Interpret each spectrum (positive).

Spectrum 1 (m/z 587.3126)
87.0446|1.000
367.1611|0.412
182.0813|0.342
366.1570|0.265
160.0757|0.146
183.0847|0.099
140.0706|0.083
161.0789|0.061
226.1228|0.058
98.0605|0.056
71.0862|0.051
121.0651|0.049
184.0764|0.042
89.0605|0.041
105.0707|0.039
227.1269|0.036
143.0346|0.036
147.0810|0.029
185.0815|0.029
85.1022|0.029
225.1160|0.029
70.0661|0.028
By mass alone: 160.0757 C10H10NO+, 140.0706 C7H10NO2+, 98.0605 C5H8NO+, 87.0446 C4H7O2+, 71.0862 C5H11+. Elutes at 804 s.

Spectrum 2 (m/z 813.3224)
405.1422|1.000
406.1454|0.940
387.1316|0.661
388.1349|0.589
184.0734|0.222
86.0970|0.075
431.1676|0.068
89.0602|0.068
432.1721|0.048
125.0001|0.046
By mass alone: 89.0602 C4H9O2+, 86.0970 C5H12N+. Elutes at 806 s.

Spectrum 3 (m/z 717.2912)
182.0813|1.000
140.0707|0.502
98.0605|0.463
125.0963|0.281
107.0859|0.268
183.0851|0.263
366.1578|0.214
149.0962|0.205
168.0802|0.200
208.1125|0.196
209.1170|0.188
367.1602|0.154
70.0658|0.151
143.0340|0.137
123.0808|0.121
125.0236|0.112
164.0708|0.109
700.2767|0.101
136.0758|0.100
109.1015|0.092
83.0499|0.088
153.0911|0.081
By mass alone: 149.0962 C10H13O+, 143.0340 C6H7O4+, 140.0707 C7H10NO2+, 136.0758 C8H10NO+, 125.0963 C8H13O+, 125.0236 C6H5O3+, 123.0808 C8H11O+, 109.1015 C8H13+, 107.0859 C8H11+, 98.0605 C5H8NO+. Elutes at 809 s.

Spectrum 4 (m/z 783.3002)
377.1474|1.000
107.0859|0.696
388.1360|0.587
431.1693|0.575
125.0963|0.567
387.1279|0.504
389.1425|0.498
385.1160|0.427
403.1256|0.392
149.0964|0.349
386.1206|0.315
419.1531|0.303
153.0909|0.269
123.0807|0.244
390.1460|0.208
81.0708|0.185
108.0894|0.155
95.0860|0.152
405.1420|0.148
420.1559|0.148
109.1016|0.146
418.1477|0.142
By mass alone: 149.0964 C10H13O+, 125.0963 C8H13O+, 123.0807 C8H11O+, 109.1016 C8H13+, 107.0859 C8H11+, 95.0860 C7H11+. Elutes at 812 s.

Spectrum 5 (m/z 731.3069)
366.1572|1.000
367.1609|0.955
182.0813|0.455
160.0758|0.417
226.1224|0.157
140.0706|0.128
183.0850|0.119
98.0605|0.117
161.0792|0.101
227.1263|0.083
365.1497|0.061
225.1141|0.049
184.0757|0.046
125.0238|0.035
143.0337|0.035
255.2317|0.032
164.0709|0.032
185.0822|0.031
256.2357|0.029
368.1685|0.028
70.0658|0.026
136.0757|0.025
Possibly a dimer of the ion at 366.1572. By mass alone: 140.0706 C7H10NO2+, 98.0605 C5H8NO+. Elutes at 813 s.

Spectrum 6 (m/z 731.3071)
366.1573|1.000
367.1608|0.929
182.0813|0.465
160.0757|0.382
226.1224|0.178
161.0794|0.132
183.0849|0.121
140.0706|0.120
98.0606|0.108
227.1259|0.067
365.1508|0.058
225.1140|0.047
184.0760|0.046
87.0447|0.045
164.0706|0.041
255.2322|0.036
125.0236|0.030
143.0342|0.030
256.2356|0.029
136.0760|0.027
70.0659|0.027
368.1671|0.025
Possibly a dimer of the ion at 366.1573. By mass alone: 160.0757 C10H10NO+, 140.0706 C7H10NO2+, 98.0606 C5H8NO+. Elutes at 814 s.

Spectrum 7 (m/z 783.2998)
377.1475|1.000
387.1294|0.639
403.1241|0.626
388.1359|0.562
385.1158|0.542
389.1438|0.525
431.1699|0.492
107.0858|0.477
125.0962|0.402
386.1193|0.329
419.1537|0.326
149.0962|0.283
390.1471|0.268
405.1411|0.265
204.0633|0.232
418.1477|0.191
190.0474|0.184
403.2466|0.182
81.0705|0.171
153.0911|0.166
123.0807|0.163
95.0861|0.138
By mass alone: 149.0962 C10H13O+, 125.0962 C8H13O+, 123.0807 C8H11O+, 107.0858 C8H11+, 95.0861 C7H11+, 81.0705 C6H9+. Elutes at 814 s.

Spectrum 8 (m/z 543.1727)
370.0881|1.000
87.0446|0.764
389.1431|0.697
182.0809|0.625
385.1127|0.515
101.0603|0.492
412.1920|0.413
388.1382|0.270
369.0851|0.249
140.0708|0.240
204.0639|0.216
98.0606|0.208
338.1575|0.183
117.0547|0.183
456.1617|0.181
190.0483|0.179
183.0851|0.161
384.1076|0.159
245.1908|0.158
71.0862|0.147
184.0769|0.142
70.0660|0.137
By mass alone: 140.0708 C7H10NO2+, 117.0547 C5H9O3+, 101.0603 C5H9O2+, 98.0606 C5H8NO+, 87.0446 C4H7O2+. Elutes at 816 s.

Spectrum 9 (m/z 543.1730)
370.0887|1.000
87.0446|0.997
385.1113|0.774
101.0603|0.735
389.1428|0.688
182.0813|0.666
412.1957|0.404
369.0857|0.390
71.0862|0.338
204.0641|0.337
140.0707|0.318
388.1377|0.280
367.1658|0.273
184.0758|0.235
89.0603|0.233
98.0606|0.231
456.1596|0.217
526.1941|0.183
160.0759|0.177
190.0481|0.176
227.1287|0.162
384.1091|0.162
Ranked ion formulas (unconfirmed): C26H31N4O5S2+ (92% of fragment height). By mass alone: 140.0707 C7H10NO2+, 101.0603 C5H9O2+, 98.0606 C5H8NO+, 89.0603 C4H9O2+, 87.0446 C4H7O2+. Often a marker: 89.0603 (polyethylene glycol unit); isomers are possible. Elutes at 817 s.

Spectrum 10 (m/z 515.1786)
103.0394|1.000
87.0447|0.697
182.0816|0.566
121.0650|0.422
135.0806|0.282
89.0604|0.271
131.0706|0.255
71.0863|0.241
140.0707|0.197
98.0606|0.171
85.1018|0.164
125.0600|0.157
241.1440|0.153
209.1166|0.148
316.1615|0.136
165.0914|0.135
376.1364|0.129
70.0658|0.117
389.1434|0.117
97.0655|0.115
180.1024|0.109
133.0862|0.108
Ranked ion formulas (unconfirmed): C27H28N2NaO7+ (81% of fragment height). By mass alone: 165.0914 C10H13O2+, 140.0707 C7H10NO2+, 135.0806 C9H11O+, 133.0862 C6H13O3+, 131.0706 C6H11O3+, 125.0600 C7H9O2+, 121.0650 C8H9O+, 103.0394 C4H7O3+, 98.0606 C5H8NO+, 89.0604 C4H9O2+, 87.0447 C4H7O2+, 85.1018 C6H13+. Often a marker: 89.0604 (polyethylene glycol unit); isomers are possible. Elutes at 817 s.

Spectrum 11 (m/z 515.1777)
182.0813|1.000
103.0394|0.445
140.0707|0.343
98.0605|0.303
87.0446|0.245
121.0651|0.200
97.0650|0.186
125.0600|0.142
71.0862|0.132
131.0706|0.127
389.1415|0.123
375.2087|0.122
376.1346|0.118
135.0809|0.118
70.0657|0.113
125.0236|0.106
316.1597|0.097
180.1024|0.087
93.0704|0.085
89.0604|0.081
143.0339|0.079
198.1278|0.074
By mass alone: 143.0339 C6H7O4+, 140.0707 C7H10NO2+, 135.0809 C9H11O+, 131.0706 C6H11O3+, 125.0600 C7H9O2+, 125.0236 C6H5O3+, 121.0651 C8H9O+, 103.0394 C4H7O3+, 98.0605 C5H8NO+, 97.0650 C6H9O+, 93.0704 C7H9+, 87.0446 C4H7O2+, 70.0657 C4H8N+. Elutes at 819 s.

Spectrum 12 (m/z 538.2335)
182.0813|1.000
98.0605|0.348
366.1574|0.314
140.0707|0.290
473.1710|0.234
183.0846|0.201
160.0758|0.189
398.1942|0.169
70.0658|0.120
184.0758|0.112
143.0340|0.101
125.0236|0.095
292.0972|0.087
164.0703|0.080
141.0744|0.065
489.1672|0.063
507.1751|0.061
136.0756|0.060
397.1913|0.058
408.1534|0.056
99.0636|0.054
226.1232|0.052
By mass alone: 160.0758 C10H10NO+, 143.0340 C6H7O4+, 140.0707 C7H10NO2+, 136.0756 C8H10NO+, 125.0236 C6H5O3+, 98.0605 C5H8NO+. Elutes at 825 s.

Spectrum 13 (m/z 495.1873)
495.1887|1.000 precursor
182.0813|0.354 C9H12NO3+
392.1606|0.215 C22H25NaO5+•
366.1569|0.173
251.1180|0.128 C16H15N2O+
160.0757|0.114 C10H10NO+
140.0705|0.093 C7H10NO2+
98.0605|0.091 C5H8NO+
367.1638|0.064
113.0600|0.040 C6H9O2+
336.1599|0.036 C21H22NO3+
129.0548|0.034 C6H9O3+
101.0601|0.029 C5H9O2+
354.1686|0.028
477.1792|0.027 C28H26N2NaO4+
196.1124|0.027 C14H14N+
104.0709|0.026 C4H10NO2+
164.0710|0.024 C9H10NO2+
226.1230|0.024 C15H16NO+
136.0757|0.024 C8H10NO+
355.1583|0.023
143.0342|0.023 C6H7O4+
Ion formula probably C28H28N2NaO5+. Another ion of the same compound would help confirm this. Confidence 0.76. Elutes at 826 s.

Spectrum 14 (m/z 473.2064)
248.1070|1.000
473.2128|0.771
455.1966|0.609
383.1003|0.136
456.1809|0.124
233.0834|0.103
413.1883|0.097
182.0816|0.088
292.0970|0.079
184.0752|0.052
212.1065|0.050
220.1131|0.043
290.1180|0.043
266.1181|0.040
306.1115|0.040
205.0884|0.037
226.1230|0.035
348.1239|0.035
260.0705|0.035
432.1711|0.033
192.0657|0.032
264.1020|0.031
Ranked ion formulas (unconfirmed): C20H33N4O7S+ (88% of fragment height). The first would be C20H32N4O7S as [M+H]+. Assuming C20H33N4O7S+: fragments: 456.1809 C20H30N3O7S+, 455.1966 C20H31N4O6S+, 220.1131 C16H14N+, 212.1065 C6H18N3O3S+, 182.0816 C9H12NO3+. Neutral losses: NH3 to 456.1809, H2O to 455.1966. Elutes at 827 s.

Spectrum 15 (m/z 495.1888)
495.1885|1.000 precursor
182.0813|0.556 C9H12NO3+
392.1602|0.398 C22H25NaO5+•
366.1567|0.261 C19H23N2NaO4+•
251.1178|0.218 C16H15N2O+
160.0756|0.151 C10H10NO+
140.0705|0.133 C7H10NO2+
98.0605|0.125 C5H8NO+
367.1664|0.072 C21H23N2O4+
104.0710|0.049 C4H10NO2+
129.0549|0.046 C6H9O3+
477.1785|0.040 C28H26N2NaO4+
336.1588|0.040
164.0707|0.039 C9H10NO2+
226.1228|0.039 C15H16NO+
143.0343|0.038 C6H7O4+
70.0658|0.036 C4H8N+
349.1544|0.035
101.0600|0.034 C5H9O2+
125.0236|0.034 C6H5O3+
196.1129|0.033 C14H14N+
113.0601|0.033 C6H9O2+
C28H28N2NaO5+; most likely C28H28N2O5 as [M+Na]+. No structure assigned. Another ion of the same compound would help confirm this. Confidence 0.72. Elutes at 827 s.

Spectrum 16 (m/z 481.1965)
366.1575|1.000 C21H22N2O4+•
182.0812|0.558 C9H12NO3+
160.0758|0.518 C10H10NO+
367.1658|0.344 C21H23N2O4+
226.1229|0.156 C15H16NO+
392.1601|0.151
98.0605|0.126 C5H8NO+
140.0707|0.110 C7H10NO2+
349.1546|0.109 C21H21N2O3+
351.1330|0.105 C17H21NO7+•
184.0758|0.091 C12H10NO+
365.1499|0.087 C21H21N2O4+
389.1503|0.085 C23H21N2O4+
251.1178|0.066 C16H15N2O+
87.0447|0.064 C4H7O2+
368.1691|0.063
109.1015|0.058 C8H13+
70.0659|0.055 C4H8N+
105.0700|0.046 C8H9+
431.1556|0.045
238.1207|0.044
95.0866|0.043 C7H11+
Ion formula probably C26H29N2O7+. Confidence 0.70. Elutes at 833 s.

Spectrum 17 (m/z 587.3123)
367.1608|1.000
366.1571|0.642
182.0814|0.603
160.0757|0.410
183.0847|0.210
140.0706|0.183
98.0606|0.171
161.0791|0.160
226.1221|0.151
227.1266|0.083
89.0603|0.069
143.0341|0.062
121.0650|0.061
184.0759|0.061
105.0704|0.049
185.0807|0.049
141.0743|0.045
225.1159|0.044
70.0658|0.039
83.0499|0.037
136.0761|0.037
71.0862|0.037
By mass alone: 160.0757 C10H10NO+, 143.0341 C6H7O4+, 140.0706 C7H10NO2+, 121.0650 C8H9O+, 98.0606 C5H8NO+, 89.0603 C4H9O2+. Elutes at 834 s.

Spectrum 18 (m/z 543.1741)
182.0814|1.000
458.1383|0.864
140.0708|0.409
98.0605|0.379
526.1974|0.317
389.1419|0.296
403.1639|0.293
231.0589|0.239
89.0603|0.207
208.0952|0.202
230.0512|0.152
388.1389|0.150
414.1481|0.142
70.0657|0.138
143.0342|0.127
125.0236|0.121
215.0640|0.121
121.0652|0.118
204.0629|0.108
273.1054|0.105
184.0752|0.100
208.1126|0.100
By mass alone: 143.0342 C6H7O4+, 140.0708 C7H10NO2+, 125.0236 C6H5O3+, 121.0652 C8H9O+, 98.0605 C5H8NO+, 89.0603 C4H9O2+, 70.0657 C4H8N+. Often a marker: 89.0603 (polyethylene glycol unit); isomers are possible. Elutes at 835 s.

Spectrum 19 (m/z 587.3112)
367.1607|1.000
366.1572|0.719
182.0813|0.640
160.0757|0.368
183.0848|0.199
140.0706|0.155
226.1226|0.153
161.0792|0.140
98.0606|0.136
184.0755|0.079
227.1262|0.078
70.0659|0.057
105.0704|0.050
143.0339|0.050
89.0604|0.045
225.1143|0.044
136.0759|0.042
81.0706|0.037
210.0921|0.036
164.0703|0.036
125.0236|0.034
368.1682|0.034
By mass alone: 160.0757 C10H10NO+, 140.0706 C7H10NO2+, 98.0606 C5H8NO+. Elutes at 835 s.

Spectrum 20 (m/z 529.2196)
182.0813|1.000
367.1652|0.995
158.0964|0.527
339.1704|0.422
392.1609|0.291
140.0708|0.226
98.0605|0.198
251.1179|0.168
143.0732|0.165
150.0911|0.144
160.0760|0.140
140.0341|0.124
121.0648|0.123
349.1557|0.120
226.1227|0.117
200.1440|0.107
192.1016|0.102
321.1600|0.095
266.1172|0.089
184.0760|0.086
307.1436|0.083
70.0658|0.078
By mass alone: 158.0964 C11H12N+, 140.0708 C7H10NO2+, 140.0341 C6H6NO3+, 121.0648 C8H9O+, 98.0605 C5H8NO+, 70.0658 C4H8N+. Elutes at 836 s.

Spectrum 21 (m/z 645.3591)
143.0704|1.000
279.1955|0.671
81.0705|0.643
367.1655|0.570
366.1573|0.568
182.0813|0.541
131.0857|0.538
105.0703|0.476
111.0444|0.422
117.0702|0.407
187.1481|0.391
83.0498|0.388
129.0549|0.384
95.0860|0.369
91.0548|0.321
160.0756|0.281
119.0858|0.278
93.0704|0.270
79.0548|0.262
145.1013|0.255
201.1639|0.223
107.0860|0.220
By mass alone: 160.0756 C10H10NO+, 145.1013 C11H13+, 143.0704 C7H11O3+, 131.0857 C10H11+, 129.0549 C6H9O3+, 119.0858 C9H11+, 117.0702 C9H9+, 111.0444 C6H7O2+, 107.0860 C8H11+, 105.0703 C8H9+, 95.0860 C7H11+, 93.0704 C7H9+, 91.0548 C7H7+, 83.0498 C5H7O+, 81.0705 C6H9+, 79.0548 C6H7+. Often a marker: 91.0548 (benzyl or tropylium); isomers are possible. Elutes at 837 s.

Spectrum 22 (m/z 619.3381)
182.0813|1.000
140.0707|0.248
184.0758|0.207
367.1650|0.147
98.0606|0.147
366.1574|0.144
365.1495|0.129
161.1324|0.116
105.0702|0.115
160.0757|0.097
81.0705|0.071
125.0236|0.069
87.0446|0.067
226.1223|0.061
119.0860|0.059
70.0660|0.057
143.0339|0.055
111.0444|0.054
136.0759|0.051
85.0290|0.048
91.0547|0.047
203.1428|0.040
Ranked ion formulas (unconfirmed): C36H47N2O7+ (93% of fragment height). By mass alone: 161.1324 C12H17+, 160.0757 C10H10NO+, 143.0339 C6H7O4+, 140.0707 C7H10NO2+, 136.0759 C8H10NO+, 125.0236 C6H5O3+, 119.0860 C9H11+, 111.0444 C6H7O2+, 105.0702 C8H9+, 98.0606 C5H8NO+, 87.0446 C4H7O2+, 81.0705 C6H9+. Elutes at 839 s.

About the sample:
Study organism: Streptomyces
Mass spectrometer: Q Exactive
Extract: methanol
Genotype: wild type
Study: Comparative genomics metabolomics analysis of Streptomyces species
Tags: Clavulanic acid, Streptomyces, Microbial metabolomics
